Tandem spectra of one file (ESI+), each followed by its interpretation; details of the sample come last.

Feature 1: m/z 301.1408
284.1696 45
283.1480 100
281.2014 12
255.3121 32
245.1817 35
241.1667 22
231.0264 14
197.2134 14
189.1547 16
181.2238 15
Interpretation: Tentative composition C16H22NaO4+. This scan alone may not settle the call. Observed at 26.3 min.

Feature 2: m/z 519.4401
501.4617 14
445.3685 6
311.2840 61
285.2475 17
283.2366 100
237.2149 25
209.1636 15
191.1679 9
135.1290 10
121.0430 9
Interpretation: Ion formula C33H59O4+; adduct and structure open. This scan alone may not settle the call. Some main peaks are unassigned, so the spectrum may be mixed. Observed at 26.3 min.

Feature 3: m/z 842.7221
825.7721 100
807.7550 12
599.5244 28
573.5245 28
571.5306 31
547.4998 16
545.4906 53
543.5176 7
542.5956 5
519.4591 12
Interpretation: Tentative composition C53H96NO6+. Observed at 26.4 min.

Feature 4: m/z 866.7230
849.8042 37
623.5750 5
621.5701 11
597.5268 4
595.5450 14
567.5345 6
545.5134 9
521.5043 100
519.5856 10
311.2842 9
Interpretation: Tentative composition C55H96NO6+. This scan alone may not settle the call. Observed at 26.4 min.

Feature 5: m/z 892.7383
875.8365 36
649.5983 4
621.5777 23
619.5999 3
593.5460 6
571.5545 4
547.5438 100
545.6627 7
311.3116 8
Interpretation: Tentative composition C57H98NO6+. Observed at 26.4 min.
Peak formulas, by exact mass: 547.5438 C37H71O2+

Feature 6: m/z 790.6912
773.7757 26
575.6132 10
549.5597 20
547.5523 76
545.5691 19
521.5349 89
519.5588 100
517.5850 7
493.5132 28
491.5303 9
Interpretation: Ion formula C49H92NO6+; adduct and structure open. This scan alone may not settle the call. Observed at 26.4 min.

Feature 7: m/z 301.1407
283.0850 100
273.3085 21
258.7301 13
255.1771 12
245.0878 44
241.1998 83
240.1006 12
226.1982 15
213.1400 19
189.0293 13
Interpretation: Tentative composition C16H22NaO4+. This scan alone may not settle the call. Observed at 26.4 min.

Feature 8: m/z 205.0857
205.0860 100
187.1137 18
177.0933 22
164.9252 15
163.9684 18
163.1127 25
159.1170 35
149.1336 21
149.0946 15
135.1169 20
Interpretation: Tentative composition C12H13O3+. The call may need more than this one scan. Observed at 26.5 min.

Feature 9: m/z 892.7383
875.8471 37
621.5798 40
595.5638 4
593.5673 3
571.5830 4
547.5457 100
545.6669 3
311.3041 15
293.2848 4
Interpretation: Tentative composition C57H98NO6+. Observed at 26.5 min.
Peak formulas, by exact mass: 293.2848 C20H37O+; 547.5457 C37H71O2+; 571.5830 C40H75O+; 621.5798 C40H77O4+

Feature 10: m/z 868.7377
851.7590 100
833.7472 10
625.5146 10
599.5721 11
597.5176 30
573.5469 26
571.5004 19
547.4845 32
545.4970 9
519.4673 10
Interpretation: Tentative composition C55H98NO6+. Some main peaks are unassigned, so the spectrum may be mixed. Observed at 26.6 min.

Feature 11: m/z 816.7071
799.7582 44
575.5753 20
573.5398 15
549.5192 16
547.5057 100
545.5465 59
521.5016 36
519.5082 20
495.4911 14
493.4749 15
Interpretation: Tentative composition C51H94NO6+. Observed at 26.6 min.

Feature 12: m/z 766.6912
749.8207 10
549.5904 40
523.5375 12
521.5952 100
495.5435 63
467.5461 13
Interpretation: Ion formula C47H92NO6+; adduct and structure open. This scan alone may not settle the call. Observed at 26.7 min.

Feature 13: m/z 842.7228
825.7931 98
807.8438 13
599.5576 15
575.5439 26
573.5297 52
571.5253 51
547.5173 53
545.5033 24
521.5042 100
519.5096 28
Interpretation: Tentative composition C53H96NO6+. Observed at 26.7 min.

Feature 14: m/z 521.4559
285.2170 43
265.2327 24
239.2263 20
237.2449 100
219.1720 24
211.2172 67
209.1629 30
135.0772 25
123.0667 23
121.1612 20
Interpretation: Tentative composition C33H61O4+. This scan alone may not settle the call. Observed at 26.7 min.

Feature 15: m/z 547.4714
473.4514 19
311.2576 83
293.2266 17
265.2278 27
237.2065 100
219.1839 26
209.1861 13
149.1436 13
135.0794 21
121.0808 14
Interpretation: Ion formula C35H63O4+; adduct and structure open. This scan alone may not settle the call. Observed at 26.7 min.

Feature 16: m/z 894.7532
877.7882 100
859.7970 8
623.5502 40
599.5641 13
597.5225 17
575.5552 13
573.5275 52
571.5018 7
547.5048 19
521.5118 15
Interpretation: Tentative composition C57H100NO6+. Likely class: Glycerolipids. Observed at 26.7 min.
Peak formulas, by exact mass: 573.5275 C41H67N+•; 575.5552 C42H71+; 597.5225 C40H69O3+; 599.5641 C40H73NO2+•

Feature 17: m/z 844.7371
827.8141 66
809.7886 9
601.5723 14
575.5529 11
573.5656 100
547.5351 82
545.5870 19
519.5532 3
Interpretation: Tentative composition C53H98NO6+. This scan alone may not settle the call. Observed at 26.8 min.

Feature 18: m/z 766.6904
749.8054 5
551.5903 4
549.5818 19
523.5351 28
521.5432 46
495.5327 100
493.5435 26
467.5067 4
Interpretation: Ion formula C47H92NO6+; adduct and structure open. This scan alone may not settle the call. Observed at 26.8 min.

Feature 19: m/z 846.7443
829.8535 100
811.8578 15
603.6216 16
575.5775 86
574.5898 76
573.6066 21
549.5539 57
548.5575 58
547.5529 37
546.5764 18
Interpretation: Tentative composition C53H98NO6+. The selected precursor is its M+2 isotope peak. Observed at 26.8 min.

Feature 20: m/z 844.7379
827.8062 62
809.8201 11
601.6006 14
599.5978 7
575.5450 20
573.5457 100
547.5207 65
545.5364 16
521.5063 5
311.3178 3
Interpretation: Tentative composition C53H98NO6+. Observed at 26.9 min.

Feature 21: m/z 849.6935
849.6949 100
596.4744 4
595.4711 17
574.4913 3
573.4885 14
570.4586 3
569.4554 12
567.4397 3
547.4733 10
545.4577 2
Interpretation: Tentative composition C53H94NaO6+. Observed at 26.9 min.
Peak formulas, by exact mass: 545.4577 C35H61O4+; 547.4733 C35H63O4+; 573.4885 C37H65O4+; 849.6949 C53H94NaO6+ (precursor)

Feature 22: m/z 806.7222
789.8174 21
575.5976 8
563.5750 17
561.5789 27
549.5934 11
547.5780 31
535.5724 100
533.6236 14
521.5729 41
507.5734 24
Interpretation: Tentative composition C50H96NO6+. Observed at 27.0 min.

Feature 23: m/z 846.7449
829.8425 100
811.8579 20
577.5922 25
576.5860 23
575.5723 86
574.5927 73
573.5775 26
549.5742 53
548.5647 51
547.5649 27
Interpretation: Tentative composition C53H98NO6+. The selected precursor is its M+2 isotope peak. Observed at 27.0 min.

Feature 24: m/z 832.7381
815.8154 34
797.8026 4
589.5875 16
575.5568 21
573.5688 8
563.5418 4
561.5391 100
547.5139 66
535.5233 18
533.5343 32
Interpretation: Tentative composition C52H98NO6+. Some main peaks are unassigned, so the spectrum may be mixed. Observed at 27.0 min.

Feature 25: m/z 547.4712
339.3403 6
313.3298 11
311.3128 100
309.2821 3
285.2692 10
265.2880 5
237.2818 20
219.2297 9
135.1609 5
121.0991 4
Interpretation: Ion formula C35H63O4+; adduct and structure open. This scan alone may not settle the call. Observed at 27.0 min.

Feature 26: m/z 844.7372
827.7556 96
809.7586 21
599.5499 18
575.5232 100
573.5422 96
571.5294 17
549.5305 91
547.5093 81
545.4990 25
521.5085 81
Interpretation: Tentative composition C53H98NO6+. Observed at 27.1 min.

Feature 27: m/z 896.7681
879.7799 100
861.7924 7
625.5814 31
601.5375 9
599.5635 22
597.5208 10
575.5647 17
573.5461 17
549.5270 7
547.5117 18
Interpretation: Tentative composition C57H102NO6+. Observed at 27.1 min.

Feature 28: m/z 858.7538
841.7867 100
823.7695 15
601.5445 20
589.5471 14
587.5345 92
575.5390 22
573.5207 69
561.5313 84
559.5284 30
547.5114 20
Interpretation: Tentative composition C54H100NO6+. Observed at 27.1 min.

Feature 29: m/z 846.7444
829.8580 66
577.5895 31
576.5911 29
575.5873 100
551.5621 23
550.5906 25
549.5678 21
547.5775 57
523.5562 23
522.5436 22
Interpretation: Tentative composition C53H98NO6+. The selected precursor is its M+2 isotope peak. Observed at 27.1 min.

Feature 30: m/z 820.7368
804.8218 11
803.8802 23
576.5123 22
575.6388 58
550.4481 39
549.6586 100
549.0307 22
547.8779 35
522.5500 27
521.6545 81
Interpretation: Tentative composition C51H98NO6+. This scan alone may not settle the call. Observed at 27.2 min.

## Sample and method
Species: Homo sapiens
MS platform: LTQ Orbitrap Velos
Study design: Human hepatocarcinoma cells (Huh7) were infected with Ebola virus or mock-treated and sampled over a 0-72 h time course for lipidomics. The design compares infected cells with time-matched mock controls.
Time: 48 h
Material: hepatocarcinoma cell line cells
Treatment: Ebola virus infection
Method: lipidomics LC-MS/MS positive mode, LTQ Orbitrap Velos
Extract: chloroform/methanol lipid phase (MPLEx)
Dataset: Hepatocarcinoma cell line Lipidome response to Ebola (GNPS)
